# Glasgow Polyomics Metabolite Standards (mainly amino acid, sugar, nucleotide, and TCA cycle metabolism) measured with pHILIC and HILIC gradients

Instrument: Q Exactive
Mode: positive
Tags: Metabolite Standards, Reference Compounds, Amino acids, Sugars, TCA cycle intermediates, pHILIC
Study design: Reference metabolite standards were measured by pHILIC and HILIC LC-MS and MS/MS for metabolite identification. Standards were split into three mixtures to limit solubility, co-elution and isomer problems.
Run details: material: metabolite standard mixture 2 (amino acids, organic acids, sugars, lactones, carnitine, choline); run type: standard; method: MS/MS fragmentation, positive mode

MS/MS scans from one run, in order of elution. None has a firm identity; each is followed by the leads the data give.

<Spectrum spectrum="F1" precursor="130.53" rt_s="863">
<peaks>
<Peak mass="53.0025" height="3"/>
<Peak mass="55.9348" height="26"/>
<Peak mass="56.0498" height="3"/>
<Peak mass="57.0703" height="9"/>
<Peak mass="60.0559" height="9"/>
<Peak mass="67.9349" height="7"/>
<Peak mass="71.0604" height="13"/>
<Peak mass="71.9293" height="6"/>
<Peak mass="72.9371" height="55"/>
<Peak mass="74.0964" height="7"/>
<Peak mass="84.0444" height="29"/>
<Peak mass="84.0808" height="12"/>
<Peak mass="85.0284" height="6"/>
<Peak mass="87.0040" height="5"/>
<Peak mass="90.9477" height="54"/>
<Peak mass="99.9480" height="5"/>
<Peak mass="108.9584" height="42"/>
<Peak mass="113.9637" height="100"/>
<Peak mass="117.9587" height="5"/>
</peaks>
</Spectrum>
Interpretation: Likely inorganic or metal-containing ion. Estimated probability 0.80.

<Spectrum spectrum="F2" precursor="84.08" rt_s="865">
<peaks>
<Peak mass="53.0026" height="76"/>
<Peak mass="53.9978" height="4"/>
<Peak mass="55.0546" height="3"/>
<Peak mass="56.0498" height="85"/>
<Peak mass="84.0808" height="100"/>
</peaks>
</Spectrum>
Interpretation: Fragments with one fitting formula: 56.0498 C3H6N+.

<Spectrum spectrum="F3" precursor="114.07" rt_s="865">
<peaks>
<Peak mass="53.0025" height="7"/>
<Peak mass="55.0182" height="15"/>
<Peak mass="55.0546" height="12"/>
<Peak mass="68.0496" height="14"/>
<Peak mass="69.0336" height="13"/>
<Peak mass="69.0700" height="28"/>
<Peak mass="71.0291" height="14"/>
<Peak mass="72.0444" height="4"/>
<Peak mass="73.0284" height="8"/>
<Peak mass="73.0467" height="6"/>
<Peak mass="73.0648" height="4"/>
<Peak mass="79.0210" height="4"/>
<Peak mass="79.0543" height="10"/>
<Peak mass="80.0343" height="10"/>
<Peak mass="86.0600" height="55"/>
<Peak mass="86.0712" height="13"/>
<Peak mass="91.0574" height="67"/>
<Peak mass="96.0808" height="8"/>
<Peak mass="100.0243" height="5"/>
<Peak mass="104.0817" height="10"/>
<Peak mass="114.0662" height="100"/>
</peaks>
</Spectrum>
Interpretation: Not annotated.

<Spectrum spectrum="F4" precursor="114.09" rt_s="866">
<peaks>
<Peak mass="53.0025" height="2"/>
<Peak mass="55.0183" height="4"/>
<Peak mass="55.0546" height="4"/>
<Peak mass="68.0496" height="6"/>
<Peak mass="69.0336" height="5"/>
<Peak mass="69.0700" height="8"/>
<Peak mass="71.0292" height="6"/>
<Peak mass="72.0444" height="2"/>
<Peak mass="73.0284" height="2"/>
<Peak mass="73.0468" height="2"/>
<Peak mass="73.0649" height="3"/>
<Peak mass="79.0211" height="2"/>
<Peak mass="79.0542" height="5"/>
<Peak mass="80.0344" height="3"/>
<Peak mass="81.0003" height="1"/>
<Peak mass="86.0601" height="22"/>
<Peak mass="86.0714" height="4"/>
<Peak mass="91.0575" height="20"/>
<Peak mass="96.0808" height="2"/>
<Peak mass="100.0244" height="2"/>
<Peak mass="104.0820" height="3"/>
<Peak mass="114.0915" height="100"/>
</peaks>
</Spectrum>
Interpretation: Fragments with one fitting formula: 96.0808 C6H10N+, 86.0714 C3H8N3+, 86.0601 C4H8NO+, 73.0649 C4H9O+, 72.0444 C3H6NO+, 69.0700 C5H9+, 69.0336 C4H5O+, 68.0496 C4H6N+, 55.0546 C4H7+, 55.0183 C3H3O+.

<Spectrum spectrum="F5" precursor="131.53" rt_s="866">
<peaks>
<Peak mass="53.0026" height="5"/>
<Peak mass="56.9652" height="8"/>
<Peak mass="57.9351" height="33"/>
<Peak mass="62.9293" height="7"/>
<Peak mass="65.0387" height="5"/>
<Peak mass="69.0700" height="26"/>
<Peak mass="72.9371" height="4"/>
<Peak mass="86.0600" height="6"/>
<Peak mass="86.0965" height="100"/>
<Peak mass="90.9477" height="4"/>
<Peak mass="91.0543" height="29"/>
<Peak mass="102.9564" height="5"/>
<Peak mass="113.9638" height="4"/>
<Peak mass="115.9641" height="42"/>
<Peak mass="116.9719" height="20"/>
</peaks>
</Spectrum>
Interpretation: No annotation.

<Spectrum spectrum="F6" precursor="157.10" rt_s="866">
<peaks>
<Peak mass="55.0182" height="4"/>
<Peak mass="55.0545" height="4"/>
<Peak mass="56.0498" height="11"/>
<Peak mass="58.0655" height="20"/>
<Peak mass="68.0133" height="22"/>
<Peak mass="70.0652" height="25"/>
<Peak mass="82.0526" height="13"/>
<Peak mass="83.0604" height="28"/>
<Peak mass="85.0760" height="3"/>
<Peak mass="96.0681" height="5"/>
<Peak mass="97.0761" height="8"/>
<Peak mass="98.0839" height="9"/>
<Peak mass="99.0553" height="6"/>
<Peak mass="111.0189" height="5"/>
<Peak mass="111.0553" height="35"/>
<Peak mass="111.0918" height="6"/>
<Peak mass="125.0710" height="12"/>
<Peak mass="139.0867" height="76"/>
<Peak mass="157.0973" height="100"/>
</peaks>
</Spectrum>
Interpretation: Fragments with one fitting formula: 55.0545 C4H7+.

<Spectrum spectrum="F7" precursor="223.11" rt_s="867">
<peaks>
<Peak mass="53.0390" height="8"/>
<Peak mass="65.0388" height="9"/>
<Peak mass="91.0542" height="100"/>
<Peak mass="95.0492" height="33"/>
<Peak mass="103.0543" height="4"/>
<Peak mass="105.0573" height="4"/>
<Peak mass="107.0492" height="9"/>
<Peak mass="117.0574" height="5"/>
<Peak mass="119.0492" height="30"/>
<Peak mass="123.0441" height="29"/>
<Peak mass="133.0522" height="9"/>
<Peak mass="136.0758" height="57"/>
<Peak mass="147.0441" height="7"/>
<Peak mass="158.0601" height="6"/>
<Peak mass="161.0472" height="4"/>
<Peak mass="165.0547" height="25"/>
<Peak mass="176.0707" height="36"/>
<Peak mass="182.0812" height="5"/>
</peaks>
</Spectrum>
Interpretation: Fragments with one fitting formula: 107.0492 C7H7O+, 95.0492 C6H7O+, 91.0542 C7H7+, 65.0388 C5H5+, 53.0390 C4H5+.

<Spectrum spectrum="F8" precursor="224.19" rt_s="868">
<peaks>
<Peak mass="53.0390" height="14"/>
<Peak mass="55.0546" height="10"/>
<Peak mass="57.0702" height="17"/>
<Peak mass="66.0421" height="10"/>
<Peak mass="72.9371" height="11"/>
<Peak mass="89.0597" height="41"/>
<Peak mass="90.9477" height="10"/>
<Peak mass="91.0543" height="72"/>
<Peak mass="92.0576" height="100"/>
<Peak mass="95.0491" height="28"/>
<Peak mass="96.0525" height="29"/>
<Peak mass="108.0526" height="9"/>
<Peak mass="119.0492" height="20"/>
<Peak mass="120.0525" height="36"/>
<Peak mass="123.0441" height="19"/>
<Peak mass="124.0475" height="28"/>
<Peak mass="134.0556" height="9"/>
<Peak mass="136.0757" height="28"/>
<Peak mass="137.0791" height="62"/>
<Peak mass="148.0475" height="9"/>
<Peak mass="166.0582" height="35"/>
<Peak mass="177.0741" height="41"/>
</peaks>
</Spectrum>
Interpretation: No annotation.
